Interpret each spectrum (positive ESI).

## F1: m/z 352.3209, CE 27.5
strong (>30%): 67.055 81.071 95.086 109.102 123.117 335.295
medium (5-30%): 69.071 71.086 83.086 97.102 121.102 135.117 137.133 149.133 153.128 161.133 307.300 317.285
Precursor loses NH3 to 335.295, H2O + NH3 to 317.285, CH3NO to 307.300. Assigned ions: 95.086 C7H11+, 81.071 C6H9+. A weak lead: FA 22:3, C22H38O2, [M+NH4]+. Retention 209 s.

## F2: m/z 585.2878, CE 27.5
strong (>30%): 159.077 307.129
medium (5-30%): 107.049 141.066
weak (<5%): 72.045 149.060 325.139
Fragments with one fitting formula: 159.077 C6H11N2O3+, 141.066 C6H9N2O2+, 107.049 C7H7O+. The spectrum may be mixed. Retention 209 s.

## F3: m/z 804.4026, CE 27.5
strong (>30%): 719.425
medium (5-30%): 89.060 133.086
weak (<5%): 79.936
Fragments with one fitting formula: 133.086 C6H13O3+, 89.060 C4H9O2+. Retention 210 s.

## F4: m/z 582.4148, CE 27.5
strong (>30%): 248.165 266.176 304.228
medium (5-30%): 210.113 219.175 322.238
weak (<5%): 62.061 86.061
Likely CC(C)(C)c1cc(CCC(=O)NCCOC(=O)CCc2cc(C(C)(C)C)c(O)c(C(C)(C)C)c2)cc(C(C)(C)C)c1O (C36H55NO5, [M+H]+). Retention 210 s.
Possible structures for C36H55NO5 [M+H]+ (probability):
  CC(C)(C)c1cc(CCC(=O)NCCOC(=O)CCc2cc(C(C)(C)C)c(O)c(C(C)(C)C)c2)cc(C(C)(C)C)c1O: 0.75
  none of these: 0.25

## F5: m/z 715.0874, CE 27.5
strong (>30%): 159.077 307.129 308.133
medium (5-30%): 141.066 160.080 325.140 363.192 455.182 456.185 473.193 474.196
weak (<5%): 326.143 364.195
Fragments with one fitting formula: 159.077 C6H11N2O3+, 141.066 C6H9N2O2+. The spectrum may be mixed. Retention 210 s.

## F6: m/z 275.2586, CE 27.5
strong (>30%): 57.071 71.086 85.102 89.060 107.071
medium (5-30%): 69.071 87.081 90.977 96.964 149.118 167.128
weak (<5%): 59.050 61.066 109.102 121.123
Assigned ions: 107.071 C4H11O3+, 57.071 C4H9+. [M+H]+ of C16H34O3; probably 2-(2-dodecoxyethoxy)ethanol, CCCCCCCCCCCCOCCOCCO or a near isomer. Likely class: Organooxygen compounds. Retention 210 s.
Possible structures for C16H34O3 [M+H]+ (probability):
  2-(2-dodecoxyethoxy)ethanol, CCCCCCCCCCCCOCCOCCO: 0.75
  none of these: 0.25

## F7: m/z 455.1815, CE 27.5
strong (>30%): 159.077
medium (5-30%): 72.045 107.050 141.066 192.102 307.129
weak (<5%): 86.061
Likely formula C24H28N2O8 ([M+H-H2O]+, ion C24H27N2O7+). This ion alone may not settle the call. Retention 210 s.

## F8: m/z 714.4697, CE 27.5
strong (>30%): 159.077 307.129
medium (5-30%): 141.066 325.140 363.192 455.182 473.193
Likely Antioxidant 697, CC(C)(C)c1cc(CCC(=O)OCCNC(=O)C(=O)NCCOC(=O)CCc2cc(C(C)(C)C)c(O)c(C(C)(C)C)c2)cc(C(C)(C)C)c1O (C40H60N2O8, [M+NH4]+). Likely class: Carboxylic acids and derivatives. Retention 211 s.
Possible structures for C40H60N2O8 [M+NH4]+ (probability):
  Antioxidant 697, CC(C)(C)c1cc(CCC(=O)OCCNC(=O)C(=O)NCCOC(=O)CCc2cc(C(C)(C)C)c(O)c(C(C)(C)C)c2)cc(C(C)(C)C)c1O: 0.84
  none of these: 0.16

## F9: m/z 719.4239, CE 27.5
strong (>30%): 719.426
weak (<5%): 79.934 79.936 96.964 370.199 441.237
Tentative composition C40H60N2NaO8+. This ion alone may not settle the call. Retention 212 s.

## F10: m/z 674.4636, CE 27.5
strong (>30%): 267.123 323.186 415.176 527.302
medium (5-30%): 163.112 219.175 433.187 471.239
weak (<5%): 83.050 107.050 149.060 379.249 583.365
Peaks explained: 433.187 C23H29O8+, 323.186 C18H27O5+, 267.123 C14H19O5+. Likely CC(C)(C)c1cc(CCC(=O)OCC(CO)(CO)COC(=O)CCc2cc(C(C)(C)C)c(O)c(C(C)(C)C)c2)cc(C(C)(C)C)c1O (C39H60O8, [M+NH4]+). Likely class: Benzene and substituted derivatives. Retention 212 s.
Possible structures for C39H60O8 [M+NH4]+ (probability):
  CC(C)(C)c1cc(CCC(=O)OCC(CO)(CO)COC(=O)CCc2cc(C(C)(C)C)c(O)c(C(C)(C)C)c2)cc(C(C)(C)C)c1O: 0.77
  none of these: 0.23

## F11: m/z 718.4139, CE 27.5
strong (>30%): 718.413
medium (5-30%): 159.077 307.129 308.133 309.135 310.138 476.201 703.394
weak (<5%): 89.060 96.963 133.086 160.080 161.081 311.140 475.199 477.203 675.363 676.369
Fragments with one fitting formula: 159.077 C6H11N2O3+, 133.086 C6H13O3+, 89.060 C4H9O2+. Possible markers: 89.060 (polyethylene glycol unit). The spectrum may be mixed. Retention 213 s.

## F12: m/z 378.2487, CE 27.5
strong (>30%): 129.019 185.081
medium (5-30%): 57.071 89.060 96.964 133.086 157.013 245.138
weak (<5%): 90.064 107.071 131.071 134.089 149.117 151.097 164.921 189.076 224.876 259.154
Fragment formulas: 245.138 C12H21O5+, 185.081 C9H13O4+, 129.019 C5H5O4+, 89.060 C4H9O2+. Likely Tributyl citrate, CCCCOC(=O)CC(O)(CC(=O)OCCCC)C(=O)OCCCC (C18H32O7, [M+NH4]+). Likely class: Carboxylic acids and derivatives. Retention 213 s.
Possible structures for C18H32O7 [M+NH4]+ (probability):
  Tributyl citrate, CCCCOC(=O)CC(O)(CC(=O)OCCCC)C(=O)OCCCC: 0.71
  tris(2-methylpropyl) 2-hydroxypropane-1,2,3-tricarboxylate, CC(C)COC(=O)CC(O)(CC(=O)OCC(C)C)C(=O)OCC(C)C: 0.05
  dibutyl 2-(1-butylperoxyethenyl)-2-hydroxybutanedioate, C=C(OOCCCC)C(O)(CC(=O)OCCCC)C(=O)OCCCC: 0.03
  none of these: 0.21

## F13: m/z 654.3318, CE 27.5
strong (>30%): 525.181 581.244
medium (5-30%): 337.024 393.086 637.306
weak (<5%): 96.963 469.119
Precursor loses NH3 to 637.306. Tentative composition C33H54NO8P2+. Retention 214 s.
Possible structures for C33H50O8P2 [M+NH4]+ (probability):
  CC(C)(C)c1ccc(OP2(=O)OCC3(CO2)COP(=O)(Oc2ccc(C(C)(C)C)cc2C(C)(C)C)OC3)c(C(C)(C)C)c1: 0.29
  none of these: 0.71

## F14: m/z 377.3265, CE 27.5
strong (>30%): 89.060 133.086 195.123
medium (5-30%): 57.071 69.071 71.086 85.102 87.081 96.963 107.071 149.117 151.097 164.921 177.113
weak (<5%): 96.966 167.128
[M+H]+ of C21H44O5; a weak lead is 2-[2-[2-(2-tridecoxyethoxy)ethoxy]ethoxy]ethanol, CCCCCCCCCCCCCOCCOCCOCCOCCO or something close to it. Likely class: Organooxygen compounds. Retention 216 s.
Possible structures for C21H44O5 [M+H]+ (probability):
  2-[2-[2-(2-tridecoxyethoxy)ethoxy]ethoxy]ethanol, CCCCCCCCCCCCCOCCOCCOCCOCCO: 0.56
  none of these: 0.44

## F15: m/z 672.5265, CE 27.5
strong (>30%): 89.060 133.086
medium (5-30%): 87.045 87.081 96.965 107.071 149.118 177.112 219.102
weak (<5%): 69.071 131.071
[M+NH4]+ of C34H70O11; a weak lead is CCCCCCCCCCCCCCOCCOCCOCCOCCOCCOCCOCCOCCOCCOCCO or something close to it. Likely class: Organooxygen compounds. Retention 217 s.
Possible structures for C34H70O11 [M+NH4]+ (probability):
  CCCCCCCCCCCCCCOCCOCCOCCOCCOCCOCCOCCOCCOCCOCCO: 0.55
  none of these: 0.45

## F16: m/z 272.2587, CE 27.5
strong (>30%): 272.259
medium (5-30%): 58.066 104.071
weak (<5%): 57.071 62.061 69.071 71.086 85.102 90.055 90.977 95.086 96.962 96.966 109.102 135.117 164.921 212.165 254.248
Precursor loses H2O to 254.248. [M+H]+ of C16H33NO2; probably 2-(Dodecyldimethylammonio)acetate, CCCCCCCCCCCC[N+](C)(C)CC(=O)[O-] or a near isomer. Retention 218 s.
Possible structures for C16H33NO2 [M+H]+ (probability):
  2-(Dodecyldimethylammonio)acetate, CCCCCCCCCCCC[N+](C)(C)CC(=O)[O-]: 0.72
  none of these: 0.28

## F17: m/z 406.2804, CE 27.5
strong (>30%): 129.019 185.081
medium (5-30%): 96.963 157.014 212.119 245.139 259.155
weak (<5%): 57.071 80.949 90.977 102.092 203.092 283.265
Fragments: 185.081 C9H13O4+, 129.019 C5H5O4+. [M+NH4]+ of C20H36O7; a weak lead is CCCCCCOC(=O)C(O)(CC(=O)OCCCC)CC(=O)OCCCC or something close to it. Likely class: Carboxylic acids and derivatives. Retention 220 s.
Possible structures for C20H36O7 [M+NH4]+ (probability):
  CCCCCCOC(=O)C(O)(CC(=O)OCCCC)CC(=O)OCCCC: 0.41
  CCCCCCOC(=O)CC(O)(CC(=O)OCCCC)C(=O)OCCCC (in silico): 0.07
  none of these: 0.52

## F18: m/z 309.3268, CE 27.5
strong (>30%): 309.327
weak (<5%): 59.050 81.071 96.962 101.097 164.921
Fragments with one fitting formula: 101.097 C6H13O+, 81.071 C6H9+. Retention 220 s.

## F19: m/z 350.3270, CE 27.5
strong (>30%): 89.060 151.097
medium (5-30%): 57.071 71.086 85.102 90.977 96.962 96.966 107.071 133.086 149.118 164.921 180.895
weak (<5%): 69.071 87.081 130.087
[M+NH4]+ of C19H40O4; a weak lead is 2-[2-(2-tridecoxyethoxy)ethoxy]ethanol, CCCCCCCCCCCCCOCCOCCOCCO or something close to it. Likely class: Organooxygen compounds. Retention 220 s.
Possible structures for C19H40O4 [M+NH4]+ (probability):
  2-[2-(2-tridecoxyethoxy)ethoxy]ethanol, CCCCCCCCCCCCCOCCOCCOCCO: 0.56
  2-[2-[2-(11-methyldodecoxy)ethoxy]ethoxy]ethanol, CC(C)CCCCCCCCCCOCCOCCOCCO: 0.07
  none of these: 0.37

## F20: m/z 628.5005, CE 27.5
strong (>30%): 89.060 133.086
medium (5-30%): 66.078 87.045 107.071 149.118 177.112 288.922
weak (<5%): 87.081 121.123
Likely formula C32H66O10 ([M+NH4]+, ion C32H70NO10+). Likely class: Organooxygen compounds. Retention 220 s.
Possible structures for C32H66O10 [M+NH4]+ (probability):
  CCCCCCCCCCCCCCOCCOCCOCCOCCOCCOCCOCCOCCOCCO: 0.46
  none of these: 0.54

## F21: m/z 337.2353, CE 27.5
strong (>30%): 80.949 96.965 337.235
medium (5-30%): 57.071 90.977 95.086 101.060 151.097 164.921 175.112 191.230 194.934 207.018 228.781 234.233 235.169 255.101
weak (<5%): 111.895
Ion formula C18H34NaO4+; adduct and structure open. This ion alone may not settle the call. Retention 221 s.

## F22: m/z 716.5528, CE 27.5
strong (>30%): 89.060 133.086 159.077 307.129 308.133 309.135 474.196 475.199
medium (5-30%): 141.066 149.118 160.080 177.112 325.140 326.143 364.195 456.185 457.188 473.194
Tentative composition C36H78NO12+. The call may need more than this one scan. The spectrum may be mixed. Retention 221 s.

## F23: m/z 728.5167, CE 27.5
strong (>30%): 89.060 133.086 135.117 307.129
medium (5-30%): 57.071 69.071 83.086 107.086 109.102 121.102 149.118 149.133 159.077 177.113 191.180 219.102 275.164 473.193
Tentative composition C36H74NO13+. The call may need more than this one scan. The spectrum may be mixed. Retention 222 s.
Possible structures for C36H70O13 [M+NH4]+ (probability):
  CCCCCCCCCC(=O)OCCOCCOCCOCCOCCOCCOCCOCCOCCOCCOC(=O)CCCCC: 0.12
  CCCCC(CC)C(=O)OCCOCCOCCOCCOCCOCCOCCOCCOCCOCCOC(=O)C(CC)CCCC: 0.08
  CCCCCCCC(=O)OCCOCCOCCOCCOCCOCCOCCOCCOCCOCCOC(=O)C(CC)CCCC: 0.04
  none of these: 0.76

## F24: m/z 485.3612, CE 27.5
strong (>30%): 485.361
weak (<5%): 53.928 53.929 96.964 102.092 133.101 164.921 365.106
Ion formula C29H50NaO4+; adduct and structure open. This ion alone may not settle the call. Retention 223 s.

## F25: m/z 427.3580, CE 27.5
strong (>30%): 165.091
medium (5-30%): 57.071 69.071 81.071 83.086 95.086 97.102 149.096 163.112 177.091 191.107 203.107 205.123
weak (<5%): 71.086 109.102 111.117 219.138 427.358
Likely formula C29H46O2 ([M+H]+, ion C29H47O2+). Likely class: Prenol lipids. Retention 223 s.
Possible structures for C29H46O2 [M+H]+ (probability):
  CC(C)=CCCC(C)=CCCC(C)CCCC1(C)CCc2c(C)c(O)c(C)c(C)c2O1: 0.49
  none of these: 0.51

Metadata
Sample origin: Homo sapiens
Mass spectrometer: Thermo Q Exactive Orbitrap
Clinical group: healthy
Material: adipose tissue
Extract: acetonitrile phase (polar lipids)
This injection: sample source: Gluteal WAT; extraction phase: ACN; chromatography: Reversed phase; Thermo Accucore C18 (150 x 2.1mm,2.6um)
Title: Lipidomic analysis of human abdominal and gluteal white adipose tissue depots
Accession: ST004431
